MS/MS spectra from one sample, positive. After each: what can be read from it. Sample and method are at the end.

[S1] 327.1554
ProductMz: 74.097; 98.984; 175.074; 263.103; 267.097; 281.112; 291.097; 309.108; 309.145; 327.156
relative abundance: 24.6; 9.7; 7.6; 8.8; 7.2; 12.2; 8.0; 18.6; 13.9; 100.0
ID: Losses from the precursor: H2O to 309.145. Eluted at 1.2 min.

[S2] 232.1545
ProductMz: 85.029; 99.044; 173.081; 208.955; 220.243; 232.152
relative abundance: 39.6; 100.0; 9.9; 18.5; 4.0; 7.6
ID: Composition C11H22NO4+; not identified further. A better scan would help confirm this. Eluted at 1.3 min.
Assigned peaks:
  85.029 C4H5O2+
  99.044 C5H7O2+
  173.081 C8H13O4+ loss of C3H9N
  232.152 precursor

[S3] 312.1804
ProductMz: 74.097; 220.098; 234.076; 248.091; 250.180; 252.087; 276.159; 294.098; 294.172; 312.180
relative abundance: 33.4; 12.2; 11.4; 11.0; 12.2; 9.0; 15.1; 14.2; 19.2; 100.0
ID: C16H26NO5+; most likely C16H25NO5 as [M+H]+. No structure assigned. Eluted at 2.3 min.

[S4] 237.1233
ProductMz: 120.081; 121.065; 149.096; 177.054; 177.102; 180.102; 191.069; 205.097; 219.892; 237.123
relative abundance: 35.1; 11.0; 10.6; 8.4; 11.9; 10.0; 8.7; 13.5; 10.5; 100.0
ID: C12H17N2O3+; most likely C12H16N2O3 as [M+H]+. No structure assigned. Eluted at 2.4 min.
Assigned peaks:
  120.081 C8H10N+
  121.065 C8H9O+
  149.096 C10H13O+ loss of C2H4N2O2
  177.054 C10H9O3+ loss of C2H8N2
  177.102 C10H13N2O+ loss of C2H4O2
  180.102 C10H14NO2+ loss of C2H3NO
  205.097 C11H13N2O2+ loss of CH4O
  237.123 precursor
Candidates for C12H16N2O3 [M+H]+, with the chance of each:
  Cyclobarbital, CCC1(C2=CCCCC2)C(=O)NC(=O)NC1=O 44%
  Hexobarbital, CN1C(=O)NC(=O)C(C)(C2=CCCCC2)C1=O 16%
  methyl (2S)-2-[(2-aminoacetyl)amino]-3-phenylpropanoate, COC(=O)C(Cc1ccccc1)NC(=O)CN 4%
  Ala-phe, CC(N)C(=O)NC(Cc1ccccc1)C(=O)O 3%
  none of these 33%

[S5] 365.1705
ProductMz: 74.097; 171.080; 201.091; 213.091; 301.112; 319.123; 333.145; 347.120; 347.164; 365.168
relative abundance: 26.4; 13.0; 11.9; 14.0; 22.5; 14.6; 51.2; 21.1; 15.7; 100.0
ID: Losses from the precursor: CH4O to 333.145. Small ions: 171.080 C12H11O+, 74.097 C4H12N+. Eluted at 2.5 min.

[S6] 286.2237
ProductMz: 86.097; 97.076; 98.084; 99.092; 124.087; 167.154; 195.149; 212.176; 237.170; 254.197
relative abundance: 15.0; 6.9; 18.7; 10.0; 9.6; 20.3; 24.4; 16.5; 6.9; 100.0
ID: Losses from the precursor: CH4O to 254.197. Small ions: 99.092 C5H11N2+, 97.076 C5H9N2+, 86.097 C5H12N+. Possible markers: 86.097 (leucine or isoleucine immonium). Eluted at 2.6 min.

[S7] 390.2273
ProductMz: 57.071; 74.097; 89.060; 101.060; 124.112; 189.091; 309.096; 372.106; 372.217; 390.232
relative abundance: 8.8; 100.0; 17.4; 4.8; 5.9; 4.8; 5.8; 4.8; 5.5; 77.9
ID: Candidate ion formulas, none certain: C22H32NO5+ (44% of fragment height). The first would be C22H31NO5 as [M+H]+. Assuming C22H32NO5+: fragment formulas: 372.217 C22H30NO4+, 189.091 C12H13O2+, 124.112 C8H14N+, 101.060 C5H9O2+, 74.097 C4H12N+, 57.071 C4H9+. Eluted at 2.8 min.

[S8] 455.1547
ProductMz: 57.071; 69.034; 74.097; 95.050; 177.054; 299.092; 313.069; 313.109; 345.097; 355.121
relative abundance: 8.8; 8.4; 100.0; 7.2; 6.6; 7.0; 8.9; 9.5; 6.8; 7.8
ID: Small ions: 74.097 C4H12N+, 69.034 C4H5O+. Eluted at 2.9 min.

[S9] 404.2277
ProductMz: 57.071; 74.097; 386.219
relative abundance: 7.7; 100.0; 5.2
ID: Candidate ion formulas, none certain: C19H34NO8+ (44% of fragment height). Assuming C19H34NO8+: peaks explained: 386.219 C19H32NO7+, 74.097 C4H12N+, 57.071 C4H9+. Eluted at 3.1 min.

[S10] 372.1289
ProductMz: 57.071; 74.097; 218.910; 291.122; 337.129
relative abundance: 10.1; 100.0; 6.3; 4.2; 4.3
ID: Best ion formula, uncertain: C16H22NO9+. Eluted at 3.2 min.
Assigned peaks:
  57.071 C4H9+
  74.097 C4H12N+

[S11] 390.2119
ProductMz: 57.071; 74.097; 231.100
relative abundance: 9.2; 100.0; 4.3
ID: Small ions: 74.097 C4H12N+. Candidate ion formulas, none certain: C18H32NO8+ (34% of fragment height). Eluted at 3.4 min.

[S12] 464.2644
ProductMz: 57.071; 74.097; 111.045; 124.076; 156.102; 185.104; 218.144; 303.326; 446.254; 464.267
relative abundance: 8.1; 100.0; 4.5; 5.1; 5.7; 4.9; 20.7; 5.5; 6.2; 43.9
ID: Small ions: 156.102 C8H14NO2+, 124.076 C7H10NO+, 74.097 C4H12N+. Eluted at 3.6 min.

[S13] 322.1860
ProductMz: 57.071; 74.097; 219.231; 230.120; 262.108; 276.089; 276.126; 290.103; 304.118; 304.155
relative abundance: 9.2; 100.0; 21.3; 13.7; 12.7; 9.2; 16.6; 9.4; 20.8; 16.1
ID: Best ion formula, uncertain: C14H28NO7+. This ion alone may not settle the call. Eluted at 3.7 min.

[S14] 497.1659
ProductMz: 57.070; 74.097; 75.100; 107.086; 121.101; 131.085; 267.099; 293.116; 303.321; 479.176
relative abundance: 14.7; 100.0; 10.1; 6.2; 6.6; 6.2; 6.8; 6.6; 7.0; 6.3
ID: Small ions: 131.085 C10H11+, 121.101 C9H13+, 107.086 C8H11+, 74.097 C4H12N+, 57.070 C4H9+. Eluted at 4.3 min.

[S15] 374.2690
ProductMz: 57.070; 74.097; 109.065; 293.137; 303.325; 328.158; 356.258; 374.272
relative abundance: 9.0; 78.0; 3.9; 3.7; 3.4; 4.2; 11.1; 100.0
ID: Candidate ion formulas, none certain: C23H36NO3+ (50% of fragment height). The first would be C23H35NO3 as [M+H]+. Assuming C23H36NO3+: fragment formulas: 109.065 C7H9O+, 74.097 C4H12N+, 57.070 C4H9+. Eluted at 4.5 min.

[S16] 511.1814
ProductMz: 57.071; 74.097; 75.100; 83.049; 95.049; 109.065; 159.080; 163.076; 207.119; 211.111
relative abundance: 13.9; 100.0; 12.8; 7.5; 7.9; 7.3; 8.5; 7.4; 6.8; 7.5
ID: Small ions: 159.080 C11H11O+, 109.065 C7H9O+, 95.049 C6H7O+, 83.049 C5H7O+, 74.097 C4H12N+. Eluted at 4.6 min.

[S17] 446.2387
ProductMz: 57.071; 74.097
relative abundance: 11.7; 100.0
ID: Small ions: 74.097 C4H12N+. Candidate ion formulas, none certain: C21H36NO9+ (59% of fragment height). Eluted at 4.7 min.

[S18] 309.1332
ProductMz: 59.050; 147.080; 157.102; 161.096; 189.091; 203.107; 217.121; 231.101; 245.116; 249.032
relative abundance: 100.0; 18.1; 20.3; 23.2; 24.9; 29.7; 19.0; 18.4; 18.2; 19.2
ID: C16H21O6+; most likely C16H20O6 as [M+H]+. No structure assigned. Eluted at 4.7 min.
Assigned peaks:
  59.050 C3H7O+
  147.080 C10H11O+
  157.102 C12H13+
  161.096 C11H13O+
  189.091 C12H13O2+
  203.107 C13H15O2+
  231.101 C14H15O3+ loss of C2H6O3

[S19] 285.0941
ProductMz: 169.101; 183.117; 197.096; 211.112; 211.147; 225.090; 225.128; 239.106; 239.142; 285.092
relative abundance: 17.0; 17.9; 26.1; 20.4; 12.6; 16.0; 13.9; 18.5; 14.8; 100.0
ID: Unknown. Eluted at 4.9 min.

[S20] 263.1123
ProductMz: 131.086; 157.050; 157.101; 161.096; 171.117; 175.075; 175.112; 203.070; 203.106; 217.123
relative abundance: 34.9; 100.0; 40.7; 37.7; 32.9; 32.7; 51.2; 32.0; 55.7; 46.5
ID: Small ions: 157.050 C7H9O4+. Eluted at 4.9 min.

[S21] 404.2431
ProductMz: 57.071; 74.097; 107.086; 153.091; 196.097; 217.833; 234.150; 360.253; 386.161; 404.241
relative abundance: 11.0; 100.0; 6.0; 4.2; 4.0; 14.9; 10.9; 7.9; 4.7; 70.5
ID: Candidate ion formulas, none certain: C23H34NO5+ (52% of fragment height). Assuming C23H34NO5+: peaks explained: 234.150 C14H20NO2+, 196.097 C10H14NO3+, 153.091 C9H13O2+, 107.086 C8H11+, 74.097 C4H12N+, 57.071 C4H9+. Eluted at 5.0 min.

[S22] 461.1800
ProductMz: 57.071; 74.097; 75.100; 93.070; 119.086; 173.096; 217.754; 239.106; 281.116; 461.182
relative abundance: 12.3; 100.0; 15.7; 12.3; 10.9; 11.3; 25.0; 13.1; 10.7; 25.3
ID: Losses from the precursor: C6H12O6 to 281.116. Small ions: 119.086 C9H11+, 93.070 C7H9+, 74.097 C4H12N+. Eluted at 5.5 min.

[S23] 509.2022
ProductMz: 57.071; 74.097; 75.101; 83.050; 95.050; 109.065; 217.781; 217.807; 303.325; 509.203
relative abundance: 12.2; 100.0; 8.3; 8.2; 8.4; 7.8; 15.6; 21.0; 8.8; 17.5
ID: Small ions: 109.065 C7H9O+, 95.050 C6H7O+, 74.097 C4H12N+. Eluted at 5.6 min.

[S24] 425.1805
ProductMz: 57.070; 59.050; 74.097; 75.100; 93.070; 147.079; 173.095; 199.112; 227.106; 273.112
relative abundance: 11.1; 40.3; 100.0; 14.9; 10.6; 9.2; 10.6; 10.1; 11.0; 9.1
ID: Best ion formula, uncertain: C21H29O9+. Much of the strong signal is not assigned to this ion. Eluted at 6.1 min.

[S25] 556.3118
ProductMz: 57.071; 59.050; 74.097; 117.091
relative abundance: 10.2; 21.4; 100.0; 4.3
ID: Small ions: 74.097 C4H12N+. Candidate ion formulas, none certain: C28H46NO10+ (37% of fragment height). Eluted at 7.9 min.

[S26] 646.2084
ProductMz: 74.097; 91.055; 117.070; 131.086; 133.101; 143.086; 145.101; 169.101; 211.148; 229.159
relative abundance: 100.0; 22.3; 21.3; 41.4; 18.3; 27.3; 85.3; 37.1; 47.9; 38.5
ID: Small ions: 169.101 C13H13+, 145.101 C11H13+, 143.086 C11H11+, 133.101 C10H13+, 131.086 C10H11+, 117.070 C9H9+, 91.055 C7H7+. Possible markers: 91.055 (benzyl or tropylium). Eluted at 7.9 min.

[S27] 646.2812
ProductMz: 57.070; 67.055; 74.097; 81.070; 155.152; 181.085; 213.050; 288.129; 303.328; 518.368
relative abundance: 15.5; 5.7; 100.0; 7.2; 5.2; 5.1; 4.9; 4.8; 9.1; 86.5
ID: Small ions: 81.070 C6H9+, 74.097 C4H12N+, 67.055 C5H7+, 57.070 C4H9+. Eluted at 8.4 min.

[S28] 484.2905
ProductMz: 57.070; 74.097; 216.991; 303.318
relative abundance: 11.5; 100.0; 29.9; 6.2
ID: Small ions: 74.097 C4H12N+, 57.070 C4H9+. Eluted at 8.5 min.

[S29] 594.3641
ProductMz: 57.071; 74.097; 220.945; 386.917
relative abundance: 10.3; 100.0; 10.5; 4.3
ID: Small ions: 74.097 C4H12N+. Candidate ion formulas, none certain: C32H52NO9+ (39% of fragment height). Eluted at 8.7 min.

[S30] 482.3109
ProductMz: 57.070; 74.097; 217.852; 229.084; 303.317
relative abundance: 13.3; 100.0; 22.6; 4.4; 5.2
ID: Best ion formula, uncertain: C26H44NO7+. This ion alone may not settle the call. Eluted at 8.9 min.
Assigned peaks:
  57.070 C4H9+
  74.097 C4H12N+

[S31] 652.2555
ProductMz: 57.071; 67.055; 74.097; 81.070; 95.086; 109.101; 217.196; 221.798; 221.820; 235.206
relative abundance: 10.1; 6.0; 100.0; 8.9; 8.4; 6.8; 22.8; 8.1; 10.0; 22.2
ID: Small ions: 109.101 C8H13+, 95.086 C7H11+, 81.070 C6H9+, 67.055 C5H7+. Eluted at 9.1 min.

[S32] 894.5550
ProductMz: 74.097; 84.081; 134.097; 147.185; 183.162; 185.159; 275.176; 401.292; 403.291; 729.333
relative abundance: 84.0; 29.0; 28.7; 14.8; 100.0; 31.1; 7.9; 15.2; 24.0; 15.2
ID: Small ions: 134.097 C9H12N+, 84.081 C5H10N+, 74.097 C4H12N+. Possible markers: 84.081 (lysine or pipecolate immonium). Eluted at 9.1 min.

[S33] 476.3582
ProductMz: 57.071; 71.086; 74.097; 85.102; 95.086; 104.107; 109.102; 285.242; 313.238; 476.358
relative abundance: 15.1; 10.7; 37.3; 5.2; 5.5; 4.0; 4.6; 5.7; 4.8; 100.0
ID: Small ions: 109.102 C8H13+, 104.107 C5H14NO+, 95.086 C7H11+, 85.102 C6H13+, 74.097 C4H12N+, 71.086 C5H11+. Eluted at 9.1 min.

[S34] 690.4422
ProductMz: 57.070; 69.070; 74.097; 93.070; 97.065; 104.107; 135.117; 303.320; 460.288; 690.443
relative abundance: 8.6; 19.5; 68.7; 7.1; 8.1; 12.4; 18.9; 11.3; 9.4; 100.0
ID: Candidate ion formulas, none certain: C35H64NO12+ (71% of fragment height). Assuming C35H64NO12+: peaks explained: 135.117 C10H15+, 97.065 C6H9O+, 93.070 C7H9+, 69.070 C5H9+, 57.070 C4H9+. Eluted at 9.2 min.

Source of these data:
Source given for the study: environmental samples
MS platform: Q Exactive
Method: LC-MS/MS positive mode, Q Exactive
Data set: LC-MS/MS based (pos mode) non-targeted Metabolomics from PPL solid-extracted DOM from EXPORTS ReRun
Keywords: dom, EXPORTS, Marine Metabolomics
